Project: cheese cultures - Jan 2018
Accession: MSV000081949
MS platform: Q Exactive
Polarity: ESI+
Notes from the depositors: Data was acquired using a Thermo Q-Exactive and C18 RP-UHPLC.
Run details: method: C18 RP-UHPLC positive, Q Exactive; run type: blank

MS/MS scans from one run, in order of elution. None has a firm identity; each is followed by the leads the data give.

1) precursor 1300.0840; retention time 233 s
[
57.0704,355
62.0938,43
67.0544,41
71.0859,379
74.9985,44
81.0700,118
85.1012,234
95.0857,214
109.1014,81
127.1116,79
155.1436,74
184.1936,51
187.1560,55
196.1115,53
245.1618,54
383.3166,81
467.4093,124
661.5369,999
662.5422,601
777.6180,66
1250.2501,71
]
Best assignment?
The ion is C78H148NaO12+. Another ion of the same compound would help confirm this. Much of the strong signal is not assigned to this ion.

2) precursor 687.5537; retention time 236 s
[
55.0548,74 C4H7+
57.0704,581 C4H9+
67.0546,202 C5H7+
69.0702,198 C5H9+
71.0858,406 C5H11+
81.0700,337 C6H9+
83.0857,182 C6H11+
85.1013,219 C6H13+
95.0855,515 C7H11+
97.1012,128 C7H13+
109.1012,291 C8H13+
121.1011,115 C9H13+
127.1118,216 C8H15O+
135.1170,93 C10H15+
155.1432,114 C10H19O+
383.3156,256 C23H43O4+
405.2976,222 C23H42NaO4+
487.3749,70 C29H52NaO4+
493.4253,94
515.4070,116 C31H56NaO4+
521.4568,74 C33H61O4+
687.5534,999 C41H76NaO6+ precursor
]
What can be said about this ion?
Likely formula C41H76O6 ([M+Na]+, ion C41H76NaO6+).

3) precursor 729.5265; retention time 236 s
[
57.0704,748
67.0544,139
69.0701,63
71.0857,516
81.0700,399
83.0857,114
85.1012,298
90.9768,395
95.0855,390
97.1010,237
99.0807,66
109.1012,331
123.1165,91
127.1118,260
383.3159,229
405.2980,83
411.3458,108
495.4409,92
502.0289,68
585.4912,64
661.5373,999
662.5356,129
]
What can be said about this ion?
Small ions: 127.1118 C8H15O+, 123.1165 C9H15+, 109.1012 C8H13+, 99.0807 C6H11O+, 97.1010 C7H13+, 95.0855 C7H11+, 85.1012 C6H13+, 83.0857 C6H11+, 81.0700 C6H9+, 71.0857 C5H11+, 69.0701 C5H9+, 67.0544 C5H7+, 57.0704 C4H9+. Ranked ion formulas (unconfirmed): C42H74NaO8+ (score 0.21, explains 87%); C44H73O8+ (score 0.09, explains 87%). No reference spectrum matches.

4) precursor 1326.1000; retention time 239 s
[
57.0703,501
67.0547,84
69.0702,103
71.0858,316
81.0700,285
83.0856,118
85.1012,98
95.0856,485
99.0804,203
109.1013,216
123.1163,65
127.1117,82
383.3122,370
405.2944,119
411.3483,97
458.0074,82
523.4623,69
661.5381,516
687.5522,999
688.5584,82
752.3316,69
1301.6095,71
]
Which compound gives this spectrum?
Small ions: 127.1117 C8H15O+, 123.1163 C9H15+, 109.1013 C8H13+, 99.0804 C6H11O+, 95.0856 C7H11+, 85.1012 C6H13+, 83.0856 C6H11+, 81.0700 C6H9+, 71.0858 C5H11+, 69.0702 C5H9+, 67.0547 C5H7+, 57.0703 C4H9+. No formula scored well. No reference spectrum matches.

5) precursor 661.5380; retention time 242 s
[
57.0704,376 C4H9+
67.0545,73 C5H7+
69.0702,109 C5H9+
71.0858,689 C5H11+
81.0700,194 C6H9+
83.0857,128 C6H11+
85.1012,212 C6H13+
95.0855,333 C7H11+
97.1013,100 C7H13+
99.0804,373 C6H11O+
109.1012,205 C8H13+
111.1170,54 C8H15+
123.1169,115 C9H15+
211.2058,68 C14H27O+
383.3157,314 C23H43O4+
384.3194,54
405.2978,293 C23H42NaO4+
411.3470,209 C25H47O4+
433.3288,175 C25H46NaO4+
523.4717,143
545.4537,160 C33H62NaO4+
661.5377,999 C39H74NaO6+ precursor
]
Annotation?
Likely formula C39H74O6 ([M+Na]+, ion C39H74NaO6+).

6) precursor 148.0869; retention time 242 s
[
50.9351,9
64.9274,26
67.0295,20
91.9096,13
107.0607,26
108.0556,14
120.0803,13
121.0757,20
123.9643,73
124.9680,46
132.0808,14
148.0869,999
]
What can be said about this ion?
Best ion formula, uncertain: C8H10N3+.

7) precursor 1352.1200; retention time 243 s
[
57.0704,356 C4H9+
67.0547,94 C5H7+
69.0700,118 C5H9+
71.0858,389 C5H11+
81.0699,301 C6H9+
83.0858,224 C6H11+
85.1010,90 C6H13+
95.0856,302 C7H11+
97.1008,64 C7H13+
99.0804,233 C6H11O+
109.1013,236 C8H13+
121.1009,71 C9H13+
329.8438,66
383.3149,89
405.2963,80 C23H42NaO4+
409.3343,73
411.3504,66
554.9409,65
661.5358,141
687.5507,999
688.5586,116
713.5663,348
]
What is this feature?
The ion is C82H152NaO12+. Class: Glycerolipids. Another ion of the same compound would help confirm this.

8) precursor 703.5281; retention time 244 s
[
57.0704,923 C4H9+
67.0545,278 C5H7+
69.0700,280 C5H9+
71.0858,999 C5H11+
81.0700,485 C6H9+
83.0856,198 C6H11+
85.1013,400 C6H13+
95.0856,574 C7H11+
97.1011,159 C7H13+
99.0805,310 C6H11O+
109.1010,355 C8H13+
137.1328,69 C10H17+
226.9516,146
383.3153,194 C23H43O4+
405.2981,93 C25H41O4+
411.3468,167 C25H47O4+
425.3656,81
433.3285,82
447.3438,186
461.3608,77 C29H49O4+
661.5384,568
662.5435,500
]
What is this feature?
Best ion formula, uncertain: C41H76KO6+.

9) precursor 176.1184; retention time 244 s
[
54.0258,23
89.1063,25
120.0810,29 C8H10N+ loss of C2H4N2
134.0712,49 C7H8N3+ loss of C3H6
135.0916,118 C8H11N2+ loss of C2H3N
136.0769,27
136.0871,98 C7H10N3+ loss of C3H4
136.0980,40
137.0944,41 C7H11N3+•
149.1060,27
158.0709,31
160.1554,26
176.1183,999 C10H14N3+ precursor
]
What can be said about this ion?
Best ion formula, uncertain: C10H14N3+.

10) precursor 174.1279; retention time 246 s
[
89.9287,24
89.9962,20
118.0653,22 C8H8N+ loss of C4H8
132.0807,210 C9H10N+ loss of C3H6
132.9873,25
133.0759,30
145.0885,29 C10H11N+•
158.0714,49
159.1041,39 C11H13N+•
174.1274,999 C12H16N+ precursor
]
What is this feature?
Likely formula C12H15N ([M+H]+, ion C12H16N+).
Ranked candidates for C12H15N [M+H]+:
- 2,2,4-Trimethyl-1,2-dihydroquinoline, CC1=CC(C)(C)Nc2ccccc21 30%
- not listed 70%

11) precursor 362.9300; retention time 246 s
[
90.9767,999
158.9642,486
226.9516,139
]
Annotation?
Likely salt cluster ion: C2H9O10SNa6+.

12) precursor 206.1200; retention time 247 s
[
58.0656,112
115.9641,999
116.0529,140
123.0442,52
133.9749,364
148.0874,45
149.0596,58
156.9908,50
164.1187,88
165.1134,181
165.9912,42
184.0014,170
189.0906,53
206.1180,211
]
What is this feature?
Small ions: 58.0656 C3H8N+. No formula scored well. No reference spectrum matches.

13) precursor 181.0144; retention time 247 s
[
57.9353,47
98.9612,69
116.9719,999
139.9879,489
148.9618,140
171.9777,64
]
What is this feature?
Likely inorganic or metal-containing ion.

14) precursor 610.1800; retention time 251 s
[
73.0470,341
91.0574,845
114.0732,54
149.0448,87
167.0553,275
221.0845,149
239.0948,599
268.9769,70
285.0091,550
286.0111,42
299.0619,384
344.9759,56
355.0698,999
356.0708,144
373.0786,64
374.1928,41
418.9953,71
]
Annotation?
Likely siloxane background ion.

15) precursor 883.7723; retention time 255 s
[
55.0547,193 C4H7+
57.0703,738 C4H9+
67.0545,371 C5H7+
69.0702,432 C5H9+
71.0858,643 C5H11+
81.0700,549 C6H9+
83.0856,468 C6H11+
85.1013,385 C6H13+
95.0855,999 C7H11+
97.1013,440 C7H13+
107.0855,58 C8H11+
109.1011,441 C8H13+
111.1169,138 C8H15+
121.1013,215 C9H13+
123.1167,150 C9H15+
135.1168,165 C10H15+
579.5336,100
599.5005,157 C37H68NaO4+
601.5139,129 C37H70NaO4+
605.5483,51
627.5311,118 C39H72NaO4+
883.7756,284 C55H104NaO6+ precursor
]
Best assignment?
Likely formula C55H104O6 ([M+Na]+, ion C55H104NaO6+).

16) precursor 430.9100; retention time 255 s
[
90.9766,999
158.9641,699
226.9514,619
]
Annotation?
Likely inorganic or metal-containing ion.

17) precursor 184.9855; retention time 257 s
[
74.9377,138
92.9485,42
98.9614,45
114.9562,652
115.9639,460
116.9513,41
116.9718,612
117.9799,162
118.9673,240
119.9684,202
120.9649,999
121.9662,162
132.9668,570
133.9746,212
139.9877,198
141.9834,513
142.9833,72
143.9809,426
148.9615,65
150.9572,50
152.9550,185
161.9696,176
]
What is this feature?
Likely inorganic or metal-containing ion.

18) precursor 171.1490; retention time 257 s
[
55.0547,45 C4H7+
57.0702,33 C4H9+
72.0447,508 C3H6NO+ loss of C6H13N
83.0855,137 C6H11+ loss of C3H8N2O
89.0710,795 C3H9N2O+ loss of C6H10
130.0609,42
130.1591,539
171.1492,999 C9H19N2O+ precursor
]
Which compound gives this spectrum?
[M+H]+ of C9H18N2O; a weak lead is 3-Cyclohexyl-1,1-dimethylurea, CN(C)C(=O)NC1CCCCC1 or something close to it.
Ranked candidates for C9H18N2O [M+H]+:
- 3-Cyclohexyl-1,1-dimethylurea, CN(C)C(=O)NC1CCCCC1 27%
- not listed 73%

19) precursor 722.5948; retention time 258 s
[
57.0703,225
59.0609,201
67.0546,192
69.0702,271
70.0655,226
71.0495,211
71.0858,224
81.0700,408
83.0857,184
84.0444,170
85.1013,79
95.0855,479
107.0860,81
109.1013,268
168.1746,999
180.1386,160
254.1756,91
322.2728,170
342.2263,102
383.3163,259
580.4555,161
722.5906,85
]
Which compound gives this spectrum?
Ranked ion formulas (unconfirmed): C43H80NO7+ (score 0.57, explains 95%). Top candidate: [M+H]+ of C43H79NO7. Assuming C43H80NO7+: fragment formulas: 580.4555 C34H62NO6+, 383.3163 C23H43O4+, 342.2263 C18H32NO5+, 322.2728 C20H36NO2+, 254.1756 C14H24NO3+, 180.1386 C11H18NO+, 168.1746 C11H22N+, 109.1013 C8H13+, 107.0860 C8H11+, 95.0855 C7H11+, 85.1013 C6H13+, 84.0444 C4H6NO+, 83.0857 C6H11+, 81.0700 C6H9+, 71.0858 C5H11+, 71.0495 C4H7O+, 70.0655 C4H8N+, 69.0702 C5H9+, 67.0546 C5H7+, 57.0703 C4H9+. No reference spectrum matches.

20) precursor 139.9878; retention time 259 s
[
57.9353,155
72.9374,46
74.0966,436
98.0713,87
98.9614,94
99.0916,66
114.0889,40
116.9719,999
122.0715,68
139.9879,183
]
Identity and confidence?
Likely nickel adduct ion: NiC4H6N2+.

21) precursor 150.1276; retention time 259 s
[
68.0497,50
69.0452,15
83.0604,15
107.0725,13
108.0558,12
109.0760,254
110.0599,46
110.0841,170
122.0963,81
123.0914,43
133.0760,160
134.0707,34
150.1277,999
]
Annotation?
The ion is C10H16N+.

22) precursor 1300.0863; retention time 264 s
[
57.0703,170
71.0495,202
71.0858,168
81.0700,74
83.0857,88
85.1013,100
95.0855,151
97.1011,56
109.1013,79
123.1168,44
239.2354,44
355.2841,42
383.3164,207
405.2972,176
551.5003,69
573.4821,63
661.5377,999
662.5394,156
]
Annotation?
Best ion formula, uncertain: C78H148NaO12+. Much of the strong signal is not assigned to this ion.
